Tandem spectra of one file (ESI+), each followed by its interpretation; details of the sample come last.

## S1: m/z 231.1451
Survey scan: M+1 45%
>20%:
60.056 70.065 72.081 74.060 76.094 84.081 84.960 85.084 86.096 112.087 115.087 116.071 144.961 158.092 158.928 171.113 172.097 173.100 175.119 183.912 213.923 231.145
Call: By mass alone: 172.097 C8H14NO3+, 171.113 C8H15N2O2+, 158.092 C6H12N3O2+, 116.071 C5H10NO2+, 115.087 C5H11N2O+, 112.087 C5H10N3+, 86.096 C5H12N+, 84.081 C5H10N+, 74.060 C3H8NO+, 72.081 C4H10N+, 70.065 C4H8N+. Often a marker: 86.096 (leucine or isoleucine immonium), 84.081 (lysine or pipecolate immonium), 70.065 (proline immonium); isomers are possible. Retention time: 3.3 min. CE 40.

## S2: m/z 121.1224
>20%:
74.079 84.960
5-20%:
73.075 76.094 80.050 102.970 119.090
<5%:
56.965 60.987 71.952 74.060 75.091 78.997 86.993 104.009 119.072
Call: Tentative composition C6H17O2+. This ion alone may not settle the call. Much of the strong signal is not assigned to this ion. The spectrum may be mixed. Retention time: 3.3 min. CE 40.

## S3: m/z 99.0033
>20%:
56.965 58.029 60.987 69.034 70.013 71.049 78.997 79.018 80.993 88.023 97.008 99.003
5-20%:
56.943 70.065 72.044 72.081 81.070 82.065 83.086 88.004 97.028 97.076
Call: Mass differences fit H2O to 80.993, HF to 78.997. The spectrum may be mixed. Retention time: 3.3 min. CE 40.

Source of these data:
Source: Caenorhabditis elegans
Treatment: heat shock
Method: positive mode
Extract: Unfractionated
Data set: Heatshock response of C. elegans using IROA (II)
